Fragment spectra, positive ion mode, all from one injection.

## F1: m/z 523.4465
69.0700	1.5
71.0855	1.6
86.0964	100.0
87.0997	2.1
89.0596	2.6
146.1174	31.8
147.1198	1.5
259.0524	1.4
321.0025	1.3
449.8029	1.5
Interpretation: Best ion formula, uncertain: C31H59N2O4+. (p = 0.75). tR 592 s.
Peaks:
- 146.1174 = C7H16NO2+
- 86.0964 = C5H12N+

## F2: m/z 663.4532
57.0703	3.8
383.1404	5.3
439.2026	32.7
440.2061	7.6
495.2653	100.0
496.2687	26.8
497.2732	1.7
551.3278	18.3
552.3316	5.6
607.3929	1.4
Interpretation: [M+H]+ of C42H63O4P, probably Tris(2,4-di-tert-butylphenyl)phosphate, CC(C)(C)c1ccc(OP(=O)(Oc2ccc(C(C)(C)C)cc2C(C)(C)C)Oc2ccc(C(C)(C)C)cc2C(C)(C)C)c(C(C)(C)C)c1. (p = 0.83). tR 594 s.
Peaks:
- 551.3278 = C34H48O4P+
- 495.2653 = C30H40O4P+
- 439.2026 = C26H32O4P+
- 383.1404 = C22H24O4P+
Structure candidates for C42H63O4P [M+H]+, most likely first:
- Tris(2,4-di-tert-butylphenyl)phosphate, CC(C)(C)c1ccc(OP(=O)(Oc2ccc(C(C)(C)C)cc2C(C)(C)C)Oc2ccc(C(C)(C)C)cc2C(C)(C)C)c(C(C)(C)C)c1, p=0.83
- not listed, p=0.17

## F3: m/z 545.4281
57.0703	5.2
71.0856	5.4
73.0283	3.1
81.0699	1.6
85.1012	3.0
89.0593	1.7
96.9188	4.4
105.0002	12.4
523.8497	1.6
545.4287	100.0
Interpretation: Best ion formula, uncertain: C31H58N2NaO4+. Another ion of the same compound would help confirm this. tR 592 s.

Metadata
Listed for the study as a whole: Aspergillus, Cladosporium
Instrument: Q Exactive Plus
Preparation in this study: Fungal cultures extracted with chloroform:methanol; LC-MS/MS on a Q Exactive Plus.
Sample metadata: extract: chloroform:methanol; method: Q Exactive Plus
Title: Molecular Networking of coculture Aspergillus spp. NCA257, NCA276 and Cladosporium sp. NCA273
